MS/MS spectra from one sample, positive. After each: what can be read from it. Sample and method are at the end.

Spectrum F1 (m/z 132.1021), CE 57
69.0701(58) (C5H9+),
86.0966(999) (C5H12N+),
90.9034(259)
Interpretation: C6H14NO2+; most likely C6H13NO2 as [M+H]+. No structure assigned. Likely class: Carboxylic acids and derivatives. It comes off at 6.3 min.
Chance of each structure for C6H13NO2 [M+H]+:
Leucine, CC(C)CC(N)C(=O)O, p=0.27
Isoleucine, CCC(C)C(N)C(=O)O, p=0.07
not listed, p=0.66

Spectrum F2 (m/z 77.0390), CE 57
50.0155(269) (C4H2+•),
51.0233(999) (C4H3+),
53.0389(267),
77.0387(319) (C6H5+ (precursor))
Interpretation: The ion is C6H5+. Possibly formed in the source. It comes off at 6.4 min.

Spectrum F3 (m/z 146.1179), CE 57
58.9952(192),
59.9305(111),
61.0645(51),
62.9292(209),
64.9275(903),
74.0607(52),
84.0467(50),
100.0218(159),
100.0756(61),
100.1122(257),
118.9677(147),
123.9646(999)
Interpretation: The ion is C7H16NO2+. Much of the strong signal is not assigned to this ion. The spectrum may be mixed. It comes off at 6.4 min.

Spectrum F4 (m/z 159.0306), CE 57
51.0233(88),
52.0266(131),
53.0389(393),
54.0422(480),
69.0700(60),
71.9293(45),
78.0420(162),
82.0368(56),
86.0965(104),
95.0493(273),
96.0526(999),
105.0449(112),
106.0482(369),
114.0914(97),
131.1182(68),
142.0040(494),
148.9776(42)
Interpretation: The ion is C6H8NO2S+. The selected precursor is its M+1 isotope peak. It comes off at 6.4 min.

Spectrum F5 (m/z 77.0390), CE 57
50.0154(281) (C4H2+•),
51.0232(999) (C4H3+),
53.0389(263),
77.0387(372) (C6H5+ (precursor))
Interpretation: [M+H-H2O]+ of C6H6O; best candidate, uncertain: Phenol, Oc1ccccc1. It comes off at 6.4 min.
Chance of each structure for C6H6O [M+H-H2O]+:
Phenol, Oc1ccccc1, p=0.61
not listed, p=0.39

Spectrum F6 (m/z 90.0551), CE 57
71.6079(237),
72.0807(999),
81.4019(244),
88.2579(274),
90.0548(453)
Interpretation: The ion is C3H8NO2+. A better scan would help confirm this. Much of the strong signal is not assigned to this ion. It comes off at 6.4 min.

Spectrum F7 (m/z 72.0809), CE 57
55.0545(940) (C4H7+),
56.0498(85) (C3H6N+),
57.0576(393),
72.0809(999) (C4H10N+ (precursor))
Interpretation: C4H10N+; most likely C4H9N as [M+H]+. No structure assigned. It comes off at 6.5 min.
Chance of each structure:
Pyrrolidine, C1CCNC1 as [M+H]+, p=0.42
1-amino-2-methylpropan-2-ol, CC(C)(O)CN as [M+H-H2O]+, p=0.05
not listed, p=0.53

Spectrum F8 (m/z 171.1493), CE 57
55.0545(260) (C4H7+),
72.0445(999) (C3H6NO+),
83.0857(199) (C6H11+),
89.0710(597) (C3H9N2O+),
171.1493(807) (C9H19N2O+ (precursor))
Interpretation: [M+H]+ of C9H18N2O; best candidate, uncertain: 3-Cyclohexyl-1,1-dimethylurea, CN(C)C(=O)NC1CCCCC1. It comes off at 6.5 min.
Chance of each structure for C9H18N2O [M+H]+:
3-Cyclohexyl-1,1-dimethylurea, CN(C)C(=O)NC1CCCCC1, p=0.59
not listed, p=0.41

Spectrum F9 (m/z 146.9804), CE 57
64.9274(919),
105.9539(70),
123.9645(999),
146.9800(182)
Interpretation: Likely inorganic or metal-containing ion. It comes off at 6.5 min.

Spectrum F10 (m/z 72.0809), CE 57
55.0545(954) (C4H7+),
56.0498(84) (C3H6N+),
57.0576(382),
72.0809(999) (C4H10N+ (precursor))
Interpretation: C4H10N+; most likely C4H9N as [M+H]+. No structure assigned. It comes off at 6.5 min.
Chance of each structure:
Pyrrolidine, C1CCNC1 as [M+H]+, p=0.42
1-amino-2-methylpropan-2-ol, CC(C)(O)CN as [M+H-H2O]+, p=0.05
not listed, p=0.53

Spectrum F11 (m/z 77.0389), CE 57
50.0154(257) (C4H2+•),
51.0233(999) (C4H3+),
53.0389(259),
77.0387(331) (C6H5+ (precursor))
Interpretation: The ion is C6H5+. Possibly formed in the source. It comes off at 6.5 min.

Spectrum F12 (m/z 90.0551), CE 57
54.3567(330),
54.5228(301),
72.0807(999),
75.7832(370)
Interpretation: The ion is C3H8NO2+. A better scan would help confirm this. Much of the strong signal is not assigned to this ion. It comes off at 6.6 min.

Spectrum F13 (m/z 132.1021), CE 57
69.0700(41) (C5H9+),
86.0966(999) (C5H12N+),
90.9034(335),
108.9139(59)
Interpretation: [M+H]+ of C6H13NO2; a weak lead is Leucine, CC(C)CC(N)C(=O)O or something close to it. Likely class: Carboxylic acids and derivatives. It comes off at 6.6 min.
Chance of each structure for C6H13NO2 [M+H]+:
Leucine, CC(C)CC(N)C(=O)O, p=0.56
Isoleucine, CCC(C)C(N)C(=O)O, p=0.10
not listed, p=0.34

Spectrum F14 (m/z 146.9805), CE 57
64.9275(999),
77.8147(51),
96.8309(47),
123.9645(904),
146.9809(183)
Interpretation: Likely inorganic or metal-containing ion. It comes off at 6.6 min.

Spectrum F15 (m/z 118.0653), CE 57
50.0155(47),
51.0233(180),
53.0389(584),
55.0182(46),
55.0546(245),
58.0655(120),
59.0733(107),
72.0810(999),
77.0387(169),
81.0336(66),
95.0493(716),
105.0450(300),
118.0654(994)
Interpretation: The ion is C8H8N+. It comes off at 6.6 min.

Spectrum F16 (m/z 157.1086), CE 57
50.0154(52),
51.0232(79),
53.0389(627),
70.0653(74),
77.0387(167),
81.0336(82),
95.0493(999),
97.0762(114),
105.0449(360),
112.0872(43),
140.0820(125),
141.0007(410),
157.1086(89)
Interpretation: Ion formula probably C6H13N4O+. It comes off at 6.6 min.

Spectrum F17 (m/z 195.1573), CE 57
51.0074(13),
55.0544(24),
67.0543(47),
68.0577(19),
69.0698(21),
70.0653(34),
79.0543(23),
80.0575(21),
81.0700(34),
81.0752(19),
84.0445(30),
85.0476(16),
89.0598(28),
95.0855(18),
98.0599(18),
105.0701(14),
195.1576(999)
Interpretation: C12H20NO+; most likely C12H19NO as [M+H]+. No structure assigned. The selected precursor is its M+1 isotope peak. It comes off at 6.6 min.

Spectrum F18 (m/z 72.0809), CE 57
53.0389(45),
55.0545(911) (C4H7+),
56.0497(69) (C3H6N+),
57.0576(388),
72.0809(999) (C4H10N+ (precursor))
Interpretation: C4H10N+; most likely C4H9N as [M+H]+. No structure assigned. It comes off at 6.6 min.
Chance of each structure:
Pyrrolidine, C1CCNC1 as [M+H]+, p=0.42
1-amino-2-methylpropan-2-ol, CC(C)(O)CN as [M+H-H2O]+, p=0.05
not listed, p=0.53

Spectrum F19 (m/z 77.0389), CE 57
50.0154(274) (C4H2+•),
51.0232(999) (C4H3+),
53.0389(276),
77.0387(373) (C6H5+ (precursor))
Interpretation: The ion is C6H5+. Possibly formed in the source. It comes off at 6.6 min.

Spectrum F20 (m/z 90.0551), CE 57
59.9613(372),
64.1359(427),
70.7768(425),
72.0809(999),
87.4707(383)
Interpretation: The ion is C3H8NO2+. A better scan would help confirm this. Much of the strong signal is not assigned to this ion. It comes off at 6.6 min.

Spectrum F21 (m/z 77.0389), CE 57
50.0154(247) (C4H2+•),
51.0232(999) (C4H3+),
53.0389(282),
77.0387(376) (C6H5+ (precursor))
Interpretation: The ion is C6H5+. Possibly formed in the source. It comes off at 6.7 min.

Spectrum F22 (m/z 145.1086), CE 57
58.0654(59) (C3H8N+),
60.0560(112),
62.9293(304),
86.0602(999) (C4H8NO+),
100.1120(44),
121.9664(306),
128.0821(127) (C5H10N3O+),
145.1082(104) (C5H13N4O+ (precursor))
Interpretation: [M+H]+ of C5H12N4O; best candidate, uncertain: 4-guanidinobutanamide, NC(=O)CCCN=C(N)N. It comes off at 6.7 min.
Chance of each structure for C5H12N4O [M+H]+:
4-guanidinobutanamide, NC(=O)CCCN=C(N)N, p=0.67
4-(hydrazinylmethylideneamino)butanamide, NN=CNCCCC(N)=O, p=0.06
2-(4-nitrosobutyl)guanidine, NC(N)=NCCCCN=O, p=0.03
not listed, p=0.24

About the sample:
Species named by the depositors: Eggerthella lenta
Mass spectrometer: Thermo Q Exactive HF hybrid Orbitrap
Run details: material: Bacterial culture supernatant; sample: R_c_TP4i_2; chromatography: HILIC; ACQUITY UPLC BEH Amide (150 x 2.1mm,1.7um); strain: c; time: 56; arg group: R
Project: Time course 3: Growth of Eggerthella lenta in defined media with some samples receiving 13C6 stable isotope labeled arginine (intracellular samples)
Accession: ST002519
